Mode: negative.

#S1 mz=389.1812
223.712 (9), 176.955 (10), 87.009 (19, C3H3O3-), 59.014 (100, C2H3O2-)
Which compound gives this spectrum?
Tentative composition C18H29O9-. The spectrum may be mixed. Retention 176 s. CE 30.

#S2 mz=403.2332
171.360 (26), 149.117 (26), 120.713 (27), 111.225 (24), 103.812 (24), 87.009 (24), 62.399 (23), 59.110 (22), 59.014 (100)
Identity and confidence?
Ion formula C20H35O8-; adduct and structure open. Some main peaks are unassigned, so the spectrum may be mixed. The spectrum may be mixed. Retention 173 s. CE 30.

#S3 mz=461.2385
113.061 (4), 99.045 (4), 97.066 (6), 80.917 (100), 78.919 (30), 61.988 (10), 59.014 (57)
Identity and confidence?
Ion formula C22H37O10-; adduct and structure open. A better scan would help confirm this. Some main peaks are unassigned, so the spectrum may be mixed. The spectrum may be mixed. Retention 177 s. CE 30.

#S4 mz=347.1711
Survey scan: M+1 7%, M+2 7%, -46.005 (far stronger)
301.166 (59, C15H25O6- (loss of CH2O2)), 294.600 (25), 88.860 (20), 59.014 (100, C2H3O2-)
What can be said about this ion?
Ion formula C16H27O8-; adduct and structure open. Retention 177 s. CE 30.

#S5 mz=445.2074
143.072 (30, C7H11O3-), 95.539 (23), 71.174 (24), 65.307 (23), 59.014 (100, C2H3O2-)
Annotation?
Tentative composition C21H33O10-. A better scan would help confirm this. The spectrum may be mixed. Retention 176 s. CE 30.

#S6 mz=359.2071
253.639 (14), 235.474 (16), 220.616 (18), 194.573 (17), 158.725 (18), 127.164 (17), 87.009 (33, C3H3O3-), 79.119 (14), 59.014 (100, C2H3O2-)
Annotation?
Ion formula C18H31O7-; adduct and structure open. The spectrum may be mixed. Retention 175 s. CE 30.

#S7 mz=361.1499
301.166 (100), 59.014 (53, C2H3O2-)
Which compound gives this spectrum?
Tentative composition C16H25O9-. Another ion of the same compound would help confirm this. The spectrum may be mixed. Retention 175 s. CE 30.

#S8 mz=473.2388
196.136 (23), 171.103 (63, C9H15O3-), 127.076 (39, C7H11O2-), 113.946 (25), 87.009 (41, C3H3O3-), 76.882 (24), 59.014 (100, C2H3O2-), 55.054 (25)
Identity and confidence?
Tentative composition C23H37O10-. A better scan would help confirm this. The spectrum may be mixed. Retention 177 s. CE 30.

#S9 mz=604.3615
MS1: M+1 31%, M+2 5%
531.333 (5), 530.326 (36, C27H49NO7P- (loss of C3H6O2)), 306.252 (7), 305.248 (100, C20H33O2-), 305.202 (2), 301.168 (2), 242.081 (2), 224.069 (10, C7H15NO5P-), 96.970 (4), 96.960 (2)
Best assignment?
Ion C30H55NO9P-, likely [M+CH3COO]- of C28H52NO7P; structure open. Class: Glycerophospholipids. Retention 174 s. CE 30.

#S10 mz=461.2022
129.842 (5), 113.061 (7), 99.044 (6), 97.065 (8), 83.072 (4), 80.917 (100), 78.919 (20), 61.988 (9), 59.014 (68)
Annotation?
Tentative composition C21H33O11-. A better scan would help confirm this. Some main peaks are unassigned, so the spectrum may be mixed. The spectrum may be mixed. Retention 174 s. CE 30.

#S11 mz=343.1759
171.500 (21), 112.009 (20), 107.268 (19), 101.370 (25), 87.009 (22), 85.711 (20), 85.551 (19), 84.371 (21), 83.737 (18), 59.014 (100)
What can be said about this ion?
Ion formula C17H27O7-; adduct and structure open. Some main peaks are unassigned, so the spectrum may be mixed. The spectrum may be mixed. Retention 176 s. CE 30.

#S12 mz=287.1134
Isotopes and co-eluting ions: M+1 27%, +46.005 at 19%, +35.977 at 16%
287.112 (34, C13H19O7- (precursor)), 263.369 (15), 110.408 (16), 59.014 (100, C2H3O2-), 57.035 (12, C3H5O-)
What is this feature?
Ion formula C13H19O7-; adduct and structure open. A better scan would help confirm this. Retention 176 s. CE 30.

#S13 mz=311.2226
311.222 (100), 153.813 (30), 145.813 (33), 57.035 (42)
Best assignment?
Tentative composition C18H31O4-. A better scan would help confirm this. The spectrum may be mixed. Retention 177 s. CE 30.

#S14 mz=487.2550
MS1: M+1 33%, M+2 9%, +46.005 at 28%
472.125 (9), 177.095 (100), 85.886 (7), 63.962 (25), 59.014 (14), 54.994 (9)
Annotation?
Formula candidates: C25H43O5S2- 0.10. Retention 174 s. CE 30.

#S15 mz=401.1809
313.942 (25), 80.917 (32), 59.014 (100, C2H3O2-), 58.703 (28)
Which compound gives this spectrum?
Tentative composition C19H29O9-. The spectrum may be mixed. Retention 175 s. CE 30.

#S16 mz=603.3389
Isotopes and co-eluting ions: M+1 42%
530.329 (20), 359.150 (24), 305.249 (64, C20H33O2-), 301.166 (100, C15H25O6-), 147.044 (15), 113.842 (14), 80.929 (16), 79.982 (17), 77.951 (15), 72.072 (15)
What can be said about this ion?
Tentative composition C30H51O12-. A better scan would help confirm this. Retention 176 s. CE 30.

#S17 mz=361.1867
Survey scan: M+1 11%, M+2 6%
301.166 (100, C15H25O6- (loss of C2H4O2)), 217.073 (2), 59.014 (52, C2H3O2-)
Annotation?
Tentative composition C17H29O8-. Another ion of the same compound would help confirm this. Retention 175 s. CE 30.

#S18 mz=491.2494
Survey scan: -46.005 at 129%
327.285 (3), 314.737 (3), 268.238 (4), 267.270 (3), 267.233 (100, C17H31O2-), 224.070 (9), 88.976 (2), 61.988 (6)
Annotation?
Tentative composition C23H39O11-. Another ion of the same compound would help confirm this. Retention 174 s. CE 30.

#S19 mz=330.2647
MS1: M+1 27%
85.484 (2), 59.352 (3), 59.014 (100, C2H3O2-), 51.577 (3)
What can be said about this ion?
Ion C18H36NO4-, likely [M-H]- of C18H37NO4; structure open. A better scan would help confirm this. Retention 177 s. CE 30.

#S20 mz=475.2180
101.007 (35), 87.009 (43, C3H3O3-), 59.014 (100, C2H3O2-), 57.975 (31)
Identity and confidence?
Tentative composition C22H35O11-. Another ion of the same compound would help confirm this. The spectrum may be mixed. Retention 176 s. CE 30.

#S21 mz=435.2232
419.120 (15), 351.059 (6), 113.061 (3), 97.066 (3), 96.131 (3), 61.988 (5), 59.014 (100, C2H3O2-)
What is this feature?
Tentative composition C20H35O10-. A better scan would help confirm this. The spectrum may be mixed. Retention 175 s. CE 30.

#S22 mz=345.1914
302.858 (15), 275.819 (18), 163.106 (16), 150.929 (16), 129.090 (15), 113.061 (17, C6H9O2-), 87.009 (25, C3H3O3-), 71.992 (18), 59.014 (100, C2H3O2-), 57.035 (25, C3H5O-)
Which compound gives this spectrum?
Ion formula C17H29O7-; adduct and structure open. A better scan would help confirm this. The spectrum may be mixed. Retention 176 s. CE 30.

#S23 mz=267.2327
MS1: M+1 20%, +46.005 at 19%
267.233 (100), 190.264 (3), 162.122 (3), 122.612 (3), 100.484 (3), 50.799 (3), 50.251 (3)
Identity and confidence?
Tentative composition C17H31O2-. A better scan would help confirm this. Retention 175 s. CE 30.

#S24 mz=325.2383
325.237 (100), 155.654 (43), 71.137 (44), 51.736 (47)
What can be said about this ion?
Ion formula C19H33O4-; adduct and structure open. A better scan would help confirm this. The spectrum may be mixed. Retention 175 s. CE 30.

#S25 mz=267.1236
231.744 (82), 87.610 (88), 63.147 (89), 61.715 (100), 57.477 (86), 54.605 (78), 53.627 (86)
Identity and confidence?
Tentative composition C14H19O5-. Another ion of the same compound would help confirm this. The spectrum may be mixed. Retention 177 s. CE 30.

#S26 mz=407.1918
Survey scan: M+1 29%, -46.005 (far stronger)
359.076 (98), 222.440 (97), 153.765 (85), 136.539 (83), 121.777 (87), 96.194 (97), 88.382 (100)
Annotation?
Tentative composition C18H31O10-. A better scan would help confirm this. Some main peaks are unassigned, so the spectrum may be mixed. Retention 177 s. CE 30.

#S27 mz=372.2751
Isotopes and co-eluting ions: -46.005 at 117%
220.629 (34), 140.114 (36), 59.014 (100, C2H3O2-)
What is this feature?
Ion formula C20H38NO5-; adduct and structure open. A better scan would help confirm this. Retention 174 s. CE 30.

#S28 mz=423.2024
381.252 (10), 204.174 (8), 121.029 (100, C7H5O2-), 108.032 (10), 91.064 (8)
Best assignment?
Tentative composition C22H31O8-. A better scan would help confirm this. Retention 173 s. CE 30.

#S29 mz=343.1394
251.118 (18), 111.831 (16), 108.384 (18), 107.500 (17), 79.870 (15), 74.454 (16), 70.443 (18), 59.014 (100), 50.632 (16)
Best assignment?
Tentative composition C16H23O8-. Some main peaks are unassigned, so the spectrum may be mixed. The spectrum may be mixed. Retention 175 s. CE 30.

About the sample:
Species: Caenorhabditis elegans
Acquired on: Thermo Orbitrap ID-X Tribrid
Run details: material: whole worms (day 1 adults); medium: NGM plates with OP50, 51 mM NaCl; time: day 1 adult; method: negative mode lipidomics, C18; genotype: wild type; chromatography: Reversed phase; Thermo Accucore Vanquish C18+ UHPLC (100 x 2.1mm, 1.5um)
Study: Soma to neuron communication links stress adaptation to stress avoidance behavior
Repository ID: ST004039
